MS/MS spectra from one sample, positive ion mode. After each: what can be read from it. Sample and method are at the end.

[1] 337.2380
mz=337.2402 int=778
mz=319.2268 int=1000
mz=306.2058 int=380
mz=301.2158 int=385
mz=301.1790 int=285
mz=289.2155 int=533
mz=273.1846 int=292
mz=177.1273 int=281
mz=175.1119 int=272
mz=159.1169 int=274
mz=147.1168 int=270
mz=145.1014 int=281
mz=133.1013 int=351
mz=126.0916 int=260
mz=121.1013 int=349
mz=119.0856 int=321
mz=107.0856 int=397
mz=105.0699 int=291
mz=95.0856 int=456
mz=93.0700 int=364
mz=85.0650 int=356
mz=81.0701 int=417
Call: Ion C20H33O4+, likely [M+H]+ of C20H32O4; structure open. RT 209 s.
Peaks:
- m/z 81.0701 C6H9+
- m/z 85.0650 C5H9O+
- m/z 93.0700 C7H9+
- m/z 95.0856 C7H11+
- m/z 105.0699 C8H9+
- m/z 107.0856 C8H11+
- m/z 119.0856 C9H11+
- m/z 145.1014 C11H13+
- m/z 147.1168 C11H15+
- m/z 159.1169 C12H15+
- m/z 175.1119 C12H15O+
- m/z 177.1273 C12H17O+
- m/z 273.1846 C18H25O2+ loss of C2H8O2
- m/z 289.2155 C19H29O2+ loss of CH4O2
- m/z 301.2158 C20H29O2+ loss of 2 H2O
- m/z 319.2268 C20H31O3+ loss of H2O
- m/z 337.2402 C20H33O4+ precursor

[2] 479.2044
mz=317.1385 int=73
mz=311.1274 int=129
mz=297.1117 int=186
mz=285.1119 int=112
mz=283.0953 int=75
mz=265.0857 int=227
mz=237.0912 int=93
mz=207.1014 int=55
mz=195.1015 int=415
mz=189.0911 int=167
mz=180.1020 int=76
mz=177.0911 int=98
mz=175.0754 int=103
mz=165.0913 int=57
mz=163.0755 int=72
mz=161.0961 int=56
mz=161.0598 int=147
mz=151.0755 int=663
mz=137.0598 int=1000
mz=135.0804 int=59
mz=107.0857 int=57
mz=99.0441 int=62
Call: Best ion formula, uncertain: C28H31O7+. RT 210 s.
Peaks:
- m/z 99.0441 C5H7O2+
- m/z 107.0857 C8H11+
- m/z 135.0804 C9H11O+
- m/z 137.0598 C8H9O2+
- m/z 151.0755 C9H11O2+
- m/z 161.0598 C10H9O2+
- m/z 161.0961 C11H13O+
- m/z 163.0755 C10H11O2+
- m/z 165.0913 C10H13O2+
- m/z 175.0754 C11H11O2+
- m/z 177.0911 C11H13O2+
- m/z 189.0911 C12H13O2+
- m/z 195.1015 C11H15O3+
- m/z 207.1014 C12H15O3+
- m/z 237.0912 C16H13O2+
- m/z 265.0857 C17H13O3+
- m/z 283.0953 C17H15O4+
- m/z 285.1119 C17H17O4+
- m/z 297.1117 C18H17O4+
- m/z 311.1274 C19H19O4+
- m/z 317.1385 C18H21O5+

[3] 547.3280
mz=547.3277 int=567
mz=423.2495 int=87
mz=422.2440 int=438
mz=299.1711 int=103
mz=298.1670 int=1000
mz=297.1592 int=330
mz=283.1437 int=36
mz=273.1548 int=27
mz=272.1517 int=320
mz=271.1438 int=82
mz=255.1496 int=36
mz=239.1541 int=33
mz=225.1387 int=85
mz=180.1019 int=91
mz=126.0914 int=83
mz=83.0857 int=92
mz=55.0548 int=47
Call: Best ion formula, uncertain: C32H43N4O4+. A better scan would help confirm this. RT 212 s.
Peaks:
- m/z 55.0548 C4H7+
- m/z 83.0857 C6H11+
- m/z 126.0914 C7H12NO+
- m/z 180.1019 C10H14NO2+
- m/z 225.1387 C15H17N2+
- m/z 271.1438 C16H19N2O2+
- m/z 272.1517 C16H20N2O2+•
- m/z 297.1592 C18H21N2O2+
- m/z 298.1670 C18H22N2O2+•
- m/z 422.2440 C25H32N3O3+
- m/z 547.3277 C32H43N4O4+ precursor

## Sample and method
Source: Homo sapiens
Acquired on: Q Exactive
Study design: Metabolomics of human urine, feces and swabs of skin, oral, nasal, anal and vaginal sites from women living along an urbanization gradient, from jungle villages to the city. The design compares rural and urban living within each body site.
Sample: extract: ethanol-water (9:1); clinical group: healthy; method: C18 positive ESI, Q Exactive; material: feces
Dataset: Amerindians UrbanizationGradient
Tags: feces, urine, skin, urban
Accession: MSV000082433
